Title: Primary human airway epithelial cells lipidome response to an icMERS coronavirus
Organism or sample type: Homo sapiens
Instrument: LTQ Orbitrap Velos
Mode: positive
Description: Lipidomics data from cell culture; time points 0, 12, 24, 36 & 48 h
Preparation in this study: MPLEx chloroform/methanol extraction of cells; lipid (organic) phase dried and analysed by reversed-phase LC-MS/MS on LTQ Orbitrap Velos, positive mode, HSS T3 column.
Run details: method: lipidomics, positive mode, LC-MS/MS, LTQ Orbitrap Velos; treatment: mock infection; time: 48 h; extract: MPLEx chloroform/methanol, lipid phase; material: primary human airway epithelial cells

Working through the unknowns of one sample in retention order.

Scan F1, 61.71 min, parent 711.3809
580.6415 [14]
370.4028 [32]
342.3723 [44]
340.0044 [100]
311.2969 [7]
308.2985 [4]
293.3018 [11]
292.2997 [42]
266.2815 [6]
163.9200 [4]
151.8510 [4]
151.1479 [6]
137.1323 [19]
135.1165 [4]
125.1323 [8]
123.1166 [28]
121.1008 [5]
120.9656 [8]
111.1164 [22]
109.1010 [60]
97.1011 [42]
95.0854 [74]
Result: Low-mass fragments fit 151.1479 C11H19+, 137.1323 C10H17+, 125.1323 C9H17+, 123.1166 C9H15+, 121.1008 C9H13+, 111.1164 C8H15+, 109.1010 C8H13+, 97.1011 C7H13+, 95.0854 C7H11+.

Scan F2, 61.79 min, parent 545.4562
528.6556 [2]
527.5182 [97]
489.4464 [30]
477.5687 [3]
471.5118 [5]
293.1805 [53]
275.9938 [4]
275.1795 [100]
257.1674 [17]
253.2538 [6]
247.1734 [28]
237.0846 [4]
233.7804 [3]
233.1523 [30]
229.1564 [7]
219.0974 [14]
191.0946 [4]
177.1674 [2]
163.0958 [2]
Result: Ion formula probably C35H61O4+. Some main peaks are unassigned, so the spectrum may be mixed.

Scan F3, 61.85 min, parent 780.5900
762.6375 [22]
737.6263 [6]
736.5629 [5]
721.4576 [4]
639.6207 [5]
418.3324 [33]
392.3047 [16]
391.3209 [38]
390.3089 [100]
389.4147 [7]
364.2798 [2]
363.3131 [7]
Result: Ion formula probably C45H83NO7P+. Some main peaks are unassigned, so the spectrum may be mixed.

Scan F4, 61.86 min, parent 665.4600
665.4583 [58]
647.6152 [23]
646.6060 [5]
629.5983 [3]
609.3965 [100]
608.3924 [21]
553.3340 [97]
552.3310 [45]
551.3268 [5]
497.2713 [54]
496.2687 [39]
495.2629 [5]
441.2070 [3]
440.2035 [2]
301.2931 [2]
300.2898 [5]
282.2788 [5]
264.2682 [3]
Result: Ion formula probably C42H64O4P+. What was isolated is the M+2 isotope of that ion.

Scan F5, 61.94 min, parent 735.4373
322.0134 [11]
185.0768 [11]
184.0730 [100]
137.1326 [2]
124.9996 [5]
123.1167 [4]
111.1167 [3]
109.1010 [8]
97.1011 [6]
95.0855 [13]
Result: Low-mass fragments fit 109.1010 C8H13+, 97.1011 C7H13+, 95.0855 C7H11+.

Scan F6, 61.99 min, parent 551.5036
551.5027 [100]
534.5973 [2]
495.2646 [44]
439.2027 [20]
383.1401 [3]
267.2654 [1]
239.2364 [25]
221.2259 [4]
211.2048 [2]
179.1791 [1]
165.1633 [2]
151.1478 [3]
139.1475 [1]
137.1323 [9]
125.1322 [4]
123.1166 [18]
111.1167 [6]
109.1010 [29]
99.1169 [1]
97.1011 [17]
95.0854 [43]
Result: Composition C35H67O4+; not identified further. Class: Glycerolipids.
Fragment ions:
- m/z 95.0854 C7H11+
- m/z 97.1011 C7H13+
- m/z 109.1010 C8H13+
- m/z 111.1167 C8H15+
- m/z 123.1166 C9H15+
- m/z 125.1322 C9H17+
- m/z 137.1323 C10H17+
- m/z 151.1478 C11H19+
- m/z 165.1633 C12H21+
- m/z 221.2259 C16H29+
- m/z 239.2364 C16H31O+
- m/z 551.5027 precursor

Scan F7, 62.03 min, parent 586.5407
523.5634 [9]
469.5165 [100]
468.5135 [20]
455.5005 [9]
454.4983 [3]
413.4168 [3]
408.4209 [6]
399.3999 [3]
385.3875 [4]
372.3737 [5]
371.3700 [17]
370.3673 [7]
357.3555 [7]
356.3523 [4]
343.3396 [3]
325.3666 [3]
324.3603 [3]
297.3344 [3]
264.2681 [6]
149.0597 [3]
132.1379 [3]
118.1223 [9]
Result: Ion formula probably C35H72NO5+. This scan alone may not settle the call.

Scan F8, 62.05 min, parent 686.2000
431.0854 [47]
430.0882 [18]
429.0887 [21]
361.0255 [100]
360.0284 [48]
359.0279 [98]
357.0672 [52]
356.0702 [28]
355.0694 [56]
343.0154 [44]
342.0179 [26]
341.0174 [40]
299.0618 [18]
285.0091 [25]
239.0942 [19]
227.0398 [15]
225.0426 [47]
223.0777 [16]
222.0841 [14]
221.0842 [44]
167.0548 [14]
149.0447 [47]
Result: Reads as siloxane background ion.

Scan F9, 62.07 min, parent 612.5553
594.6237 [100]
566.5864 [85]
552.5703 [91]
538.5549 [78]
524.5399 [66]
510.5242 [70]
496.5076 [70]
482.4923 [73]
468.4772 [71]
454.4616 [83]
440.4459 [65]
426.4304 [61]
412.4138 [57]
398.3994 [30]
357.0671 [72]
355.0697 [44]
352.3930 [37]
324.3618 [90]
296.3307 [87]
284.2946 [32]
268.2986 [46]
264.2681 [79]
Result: Composition C37H74NO5+; not identified further.
Fragment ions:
- m/z 264.2681 C18H34N+
- m/z 268.2986 C18H38N+
- m/z 284.2946 C18H38NO+
- m/z 296.3307 C20H42N+
- m/z 324.3618 C22H46N+
- m/z 352.3930 C24H50N+
- m/z 398.3994 C25H52NO2+
- m/z 412.4138 C26H54NO2+
- m/z 426.4304 C27H56NO2+
- m/z 440.4459 C28H58NO2+
- m/z 454.4616 C29H60NO2+
- m/z 468.4772 C30H62NO2+
- m/z 482.4923 C31H64NO2+
- m/z 496.5076 C32H66NO2+
- m/z 510.5242 C33H68NO2+
- m/z 524.5399 C34H70NO2+ loss of C3H4O3
- m/z 538.5549 C35H72NO2+ loss of C2H2O3

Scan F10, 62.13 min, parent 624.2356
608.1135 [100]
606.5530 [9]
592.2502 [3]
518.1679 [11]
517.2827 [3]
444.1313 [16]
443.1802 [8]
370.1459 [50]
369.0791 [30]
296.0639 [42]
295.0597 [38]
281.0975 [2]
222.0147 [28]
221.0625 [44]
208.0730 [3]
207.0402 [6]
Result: Reads as siloxane background ion. This scan alone may not settle the call.

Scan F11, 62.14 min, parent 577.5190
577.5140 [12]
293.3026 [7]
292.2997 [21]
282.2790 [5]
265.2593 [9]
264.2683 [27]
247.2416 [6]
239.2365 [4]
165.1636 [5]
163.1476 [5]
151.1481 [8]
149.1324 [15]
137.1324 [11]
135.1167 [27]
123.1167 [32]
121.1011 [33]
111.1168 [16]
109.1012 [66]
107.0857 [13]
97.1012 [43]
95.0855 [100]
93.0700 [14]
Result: C37H69O4+; most likely C37H70O5 as [M+H-H2O]+. No structure assigned. Class: Glycerolipids.
Fragment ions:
- m/z 93.0700 C7H9+
- m/z 95.0855 C7H11+
- m/z 97.1012 C7H13+
- m/z 107.0857 C8H11+
- m/z 109.1012 C8H13+
- m/z 111.1168 C8H15+
- m/z 121.1011 C9H13+
- m/z 123.1167 C9H15+
- m/z 135.1167 C10H15+
- m/z 137.1324 C10H17+
- m/z 149.1324 C11H17+
- m/z 151.1481 C11H19+
- m/z 163.1476 C12H19+
- m/z 165.1636 C12H21+
- m/z 239.2365 C16H31O+
- m/z 247.2416 C18H31+
- m/z 577.5140 precursor

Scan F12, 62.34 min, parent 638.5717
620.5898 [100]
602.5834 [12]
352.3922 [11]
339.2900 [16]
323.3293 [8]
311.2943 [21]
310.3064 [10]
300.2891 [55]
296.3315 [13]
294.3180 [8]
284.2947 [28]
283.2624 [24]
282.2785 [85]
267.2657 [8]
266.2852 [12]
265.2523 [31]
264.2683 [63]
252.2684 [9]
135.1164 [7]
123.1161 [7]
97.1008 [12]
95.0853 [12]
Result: Composition C39H76NO5+; not identified further. Class: Glycerolipids.
Fragment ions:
- m/z 95.0853 C7H11+
- m/z 97.1008 C7H13+
- m/z 123.1161 C9H15+
- m/z 135.1164 C10H15+
- m/z 252.2684 C17H34N+
- m/z 264.2683 C18H34N+
- m/z 265.2523 C18H33O+
- m/z 266.2852 C18H36N+
- m/z 282.2785 C18H36NO+
- m/z 283.2624 C18H35O2+
- m/z 284.2947 C18H38NO+
- m/z 296.3315 C20H42N+
- m/z 300.2891 C18H38NO2+
- m/z 311.2943 C20H39O2+
- m/z 323.3293 C22H43O+
- m/z 339.2900 C21H39O3+
- m/z 352.3922 C24H50N+

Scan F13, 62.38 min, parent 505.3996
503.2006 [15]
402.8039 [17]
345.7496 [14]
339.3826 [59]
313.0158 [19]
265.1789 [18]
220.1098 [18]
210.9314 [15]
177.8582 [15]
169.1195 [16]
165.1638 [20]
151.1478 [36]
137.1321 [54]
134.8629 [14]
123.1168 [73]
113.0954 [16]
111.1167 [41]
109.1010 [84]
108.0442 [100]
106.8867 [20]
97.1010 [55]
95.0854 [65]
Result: Ranked ion formulas (unconfirmed): C30H53N2O4+, score 0.50. Low-mass fragments fit 165.1638 C12H21+, 151.1478 C11H19+, 137.1321 C10H17+, 123.1168 C9H15+, 111.1167 C8H15+, 109.1010 C8H13+, 97.1010 C7H13+, 95.0854 C7H11+.

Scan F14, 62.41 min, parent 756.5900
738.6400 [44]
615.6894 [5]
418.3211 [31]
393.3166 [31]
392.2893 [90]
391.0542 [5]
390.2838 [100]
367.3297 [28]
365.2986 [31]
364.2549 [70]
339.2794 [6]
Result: Composition C43H83NO7P+; not identified further. This scan alone may not settle the call.

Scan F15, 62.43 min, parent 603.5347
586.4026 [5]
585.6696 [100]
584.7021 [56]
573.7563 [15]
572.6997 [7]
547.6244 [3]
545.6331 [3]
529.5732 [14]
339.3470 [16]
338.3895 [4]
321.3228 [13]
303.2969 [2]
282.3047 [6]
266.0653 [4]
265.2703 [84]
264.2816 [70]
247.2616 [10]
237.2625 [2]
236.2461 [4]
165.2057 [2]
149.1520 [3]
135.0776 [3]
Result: Ion formula probably C39H71O4+. This scan alone may not settle the call. Some main peaks are unassigned, so the spectrum may be mixed.

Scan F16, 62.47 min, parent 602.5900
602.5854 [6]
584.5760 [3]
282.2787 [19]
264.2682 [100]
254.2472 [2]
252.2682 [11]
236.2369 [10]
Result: A weak lead: Cer 40:2;O2, C40H77NO3, [M+H-H2O]+.
Fragment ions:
- m/z 236.2369 C16H30N+
- m/z 252.2682 C17H34N+
- m/z 264.2682 C18H34N+
- m/z 282.2787 C18H36NO+
- m/z 602.5854 precursor

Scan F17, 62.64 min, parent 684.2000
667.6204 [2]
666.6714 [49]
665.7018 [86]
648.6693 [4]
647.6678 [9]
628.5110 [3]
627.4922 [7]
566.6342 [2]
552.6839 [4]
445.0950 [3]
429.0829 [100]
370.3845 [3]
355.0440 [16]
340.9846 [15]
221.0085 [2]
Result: Reads as siloxane background ion. This scan alone may not settle the call.

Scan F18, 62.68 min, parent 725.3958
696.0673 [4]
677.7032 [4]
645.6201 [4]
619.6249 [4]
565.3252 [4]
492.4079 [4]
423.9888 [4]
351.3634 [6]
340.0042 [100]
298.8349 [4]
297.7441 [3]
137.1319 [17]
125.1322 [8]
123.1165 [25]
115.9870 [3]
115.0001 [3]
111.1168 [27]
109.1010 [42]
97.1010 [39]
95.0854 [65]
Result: Low-mass fragments fit 137.1319 C10H17+, 125.1322 C9H17+, 123.1165 C9H15+, 111.1168 C8H15+, 109.1010 C8H13+, 97.1010 C7H13+, 95.0854 C7H11+.

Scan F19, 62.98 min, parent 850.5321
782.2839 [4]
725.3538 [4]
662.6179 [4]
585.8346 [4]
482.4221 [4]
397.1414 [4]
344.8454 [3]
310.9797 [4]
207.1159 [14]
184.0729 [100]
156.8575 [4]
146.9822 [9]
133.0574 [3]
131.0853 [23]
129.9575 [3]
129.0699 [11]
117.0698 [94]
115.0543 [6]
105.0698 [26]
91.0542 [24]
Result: Low-mass fragments fit 131.0853 C10H11+, 129.0699 C10H9+, 117.0698 C9H9+, 115.0543 C9H7+, 105.0698 C8H9+, 91.0542 C7H7+. Often a marker: 91.0542 (benzyl or tropylium); isomers are possible.

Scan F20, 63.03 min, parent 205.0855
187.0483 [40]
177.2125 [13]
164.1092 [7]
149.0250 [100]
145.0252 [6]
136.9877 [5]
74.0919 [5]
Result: C12H13O3+; most likely C12H12O3 as [M+H]+. No structure assigned. Some main peaks are unassigned, so the spectrum may be mixed.

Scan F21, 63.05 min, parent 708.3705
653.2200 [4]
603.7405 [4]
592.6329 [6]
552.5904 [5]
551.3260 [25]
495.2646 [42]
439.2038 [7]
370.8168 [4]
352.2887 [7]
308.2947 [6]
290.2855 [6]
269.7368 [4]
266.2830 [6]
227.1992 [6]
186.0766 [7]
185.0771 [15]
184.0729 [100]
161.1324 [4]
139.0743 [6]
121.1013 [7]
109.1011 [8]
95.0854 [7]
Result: Low-mass fragments fit 121.1013 C9H13+, 109.1011 C8H13+, 95.0854 C7H11+.

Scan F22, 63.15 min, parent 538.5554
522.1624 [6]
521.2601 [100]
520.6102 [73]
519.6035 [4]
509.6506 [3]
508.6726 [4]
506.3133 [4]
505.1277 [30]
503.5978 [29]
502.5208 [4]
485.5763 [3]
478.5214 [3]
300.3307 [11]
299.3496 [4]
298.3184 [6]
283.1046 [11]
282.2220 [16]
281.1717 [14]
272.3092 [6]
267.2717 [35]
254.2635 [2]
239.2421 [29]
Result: Ion formula probably C35H72NO2+. Some main peaks are unassigned, so the spectrum may be mixed.
